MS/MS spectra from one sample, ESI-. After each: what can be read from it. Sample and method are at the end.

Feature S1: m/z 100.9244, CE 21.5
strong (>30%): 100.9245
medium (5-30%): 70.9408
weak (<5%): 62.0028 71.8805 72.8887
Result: Reads as inorganic or metal-containing ion. Confidence 0.65. The spectrum may be mixed. Observed at 39.7 min.

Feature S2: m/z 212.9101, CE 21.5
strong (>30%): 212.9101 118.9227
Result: Reads as inorganic or metal-containing ion. Confidence 0.80. Observed at 39.7 min.

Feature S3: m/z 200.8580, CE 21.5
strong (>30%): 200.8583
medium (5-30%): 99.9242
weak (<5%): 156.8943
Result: Reads as inorganic or metal-containing ion. A better scan would help confirm this. Confidence 0.78. Observed at 39.7 min.

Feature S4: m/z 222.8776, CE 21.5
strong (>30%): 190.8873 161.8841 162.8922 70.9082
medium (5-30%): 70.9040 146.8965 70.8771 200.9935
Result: Reads as inorganic or metal-containing ion. Confidence 0.80. Observed at 39.7 min.

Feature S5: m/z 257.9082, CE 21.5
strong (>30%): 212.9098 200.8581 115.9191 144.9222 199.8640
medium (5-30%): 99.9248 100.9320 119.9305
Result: Reads as inorganic or metal-containing ion. Confidence 0.80. Observed at 39.7 min.

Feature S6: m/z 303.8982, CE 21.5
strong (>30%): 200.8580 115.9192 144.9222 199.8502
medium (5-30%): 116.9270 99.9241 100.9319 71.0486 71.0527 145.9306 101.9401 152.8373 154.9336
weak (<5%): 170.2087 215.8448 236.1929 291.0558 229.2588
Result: Reads as inorganic or metal-containing ion. Confidence 0.80. Observed at 39.7 min.

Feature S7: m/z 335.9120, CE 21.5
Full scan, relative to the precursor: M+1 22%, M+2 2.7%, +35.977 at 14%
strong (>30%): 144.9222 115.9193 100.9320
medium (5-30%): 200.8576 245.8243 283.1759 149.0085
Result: Reads as inorganic or metal-containing ion. Confidence 0.80. Observed at 39.7 min.

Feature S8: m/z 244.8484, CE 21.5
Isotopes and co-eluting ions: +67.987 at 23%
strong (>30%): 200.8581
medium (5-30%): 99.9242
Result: Reads as inorganic or metal-containing ion. A better scan would help confirm this. Confidence 0.78. Observed at 39.7 min.

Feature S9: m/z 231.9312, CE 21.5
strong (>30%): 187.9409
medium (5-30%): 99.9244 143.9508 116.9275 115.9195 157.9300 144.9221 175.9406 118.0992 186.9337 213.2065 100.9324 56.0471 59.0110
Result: Reads as inorganic or metal-containing ion. Confidence 0.80. Observed at 39.8 min.

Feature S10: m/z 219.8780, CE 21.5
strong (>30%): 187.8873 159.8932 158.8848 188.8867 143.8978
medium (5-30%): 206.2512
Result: Reads as inorganic or metal-containing ion. Confidence 0.80. Observed at 39.8 min.

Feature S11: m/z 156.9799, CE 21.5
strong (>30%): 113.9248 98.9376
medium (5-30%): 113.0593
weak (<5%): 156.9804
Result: Reads as inorganic or metal-containing ion. Confidence 0.80. Observed at 39.8 min.

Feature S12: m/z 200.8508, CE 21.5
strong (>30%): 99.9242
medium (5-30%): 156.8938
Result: Reads as inorganic or metal-containing ion. A better scan would help confirm this. Confidence 0.78. The spectrum may be mixed. Observed at 39.8 min.

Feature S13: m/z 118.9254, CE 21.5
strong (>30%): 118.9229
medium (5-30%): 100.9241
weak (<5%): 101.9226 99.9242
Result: Reads as inorganic or metal-containing ion. Confidence 0.80. The spectrum may be mixed. Observed at 39.8 min.

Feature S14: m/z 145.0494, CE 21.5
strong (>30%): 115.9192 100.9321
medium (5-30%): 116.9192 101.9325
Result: Reads as inorganic or metal-containing ion. Confidence 0.80. The spectrum may be mixed. Observed at 39.8 min.

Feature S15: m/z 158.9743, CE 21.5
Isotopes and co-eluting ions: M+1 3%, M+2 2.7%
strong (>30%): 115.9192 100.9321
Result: Reads as inorganic or metal-containing ion. Confidence 0.80. Observed at 39.8 min.

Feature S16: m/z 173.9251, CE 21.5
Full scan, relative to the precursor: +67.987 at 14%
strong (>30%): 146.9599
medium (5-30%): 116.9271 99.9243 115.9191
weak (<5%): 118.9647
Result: Reads as inorganic or metal-containing ion. Confidence 0.80. Observed at 39.8 min.

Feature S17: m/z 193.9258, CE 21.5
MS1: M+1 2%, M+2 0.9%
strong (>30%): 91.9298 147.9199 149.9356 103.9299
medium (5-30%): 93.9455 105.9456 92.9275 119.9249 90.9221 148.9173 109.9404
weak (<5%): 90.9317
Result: Reads as inorganic or metal-containing ion. Confidence 0.80. Observed at 39.8 min.

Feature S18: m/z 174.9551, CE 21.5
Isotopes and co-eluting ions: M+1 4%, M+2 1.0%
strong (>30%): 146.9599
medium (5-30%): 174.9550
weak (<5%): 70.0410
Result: Reads as inorganic or metal-containing ion. Confidence 0.65. Observed at 39.8 min.

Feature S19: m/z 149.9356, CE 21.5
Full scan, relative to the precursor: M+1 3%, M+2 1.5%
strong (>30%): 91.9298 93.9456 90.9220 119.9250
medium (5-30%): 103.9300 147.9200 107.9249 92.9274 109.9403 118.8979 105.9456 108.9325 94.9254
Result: Reads as inorganic or metal-containing ion. Confidence 0.80. Observed at 39.9 min.

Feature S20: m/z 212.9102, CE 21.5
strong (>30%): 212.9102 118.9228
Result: Reads as inorganic or metal-containing ion. Confidence 0.80. Observed at 39.9 min.

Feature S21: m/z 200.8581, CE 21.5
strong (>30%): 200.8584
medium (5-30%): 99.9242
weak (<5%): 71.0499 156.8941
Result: Reads as inorganic or metal-containing ion. Confidence 0.80. Observed at 39.9 min.

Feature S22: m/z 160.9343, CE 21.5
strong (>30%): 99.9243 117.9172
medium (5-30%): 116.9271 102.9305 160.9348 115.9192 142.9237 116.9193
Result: Reads as inorganic or metal-containing ion. Confidence 0.80. The spectrum may be mixed. Observed at 39.9 min.

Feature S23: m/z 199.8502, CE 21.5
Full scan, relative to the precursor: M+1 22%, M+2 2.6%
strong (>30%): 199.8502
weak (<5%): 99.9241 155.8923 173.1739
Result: Reads as inorganic or metal-containing ion. A better scan would help confirm this. Confidence 0.78. Observed at 39.9 min.

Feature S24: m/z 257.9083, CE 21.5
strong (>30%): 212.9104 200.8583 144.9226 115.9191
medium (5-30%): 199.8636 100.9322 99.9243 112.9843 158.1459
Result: Reads as inorganic or metal-containing ion. Confidence 0.80. Observed at 39.9 min.

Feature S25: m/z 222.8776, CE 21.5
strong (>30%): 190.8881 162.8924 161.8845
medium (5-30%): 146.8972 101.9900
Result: Reads as inorganic or metal-containing ion. Confidence 0.80. Observed at 39.9 min.

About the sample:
Sample origin: Solanum lycopersicum
Instrument: Thermo Q Exactive Plus Orbitrap
Preparation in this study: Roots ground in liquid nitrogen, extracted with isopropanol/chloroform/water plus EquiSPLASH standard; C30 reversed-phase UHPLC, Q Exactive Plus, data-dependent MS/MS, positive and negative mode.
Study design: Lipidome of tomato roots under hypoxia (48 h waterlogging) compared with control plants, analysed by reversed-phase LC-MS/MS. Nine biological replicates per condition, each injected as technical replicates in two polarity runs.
This injection: treatment: control (no waterlogging); extract: isopropanol/chloroform/methanol lipid extraction; strain: Moneymaker; material: roots; method: C30 reversed phase, negative mode
Data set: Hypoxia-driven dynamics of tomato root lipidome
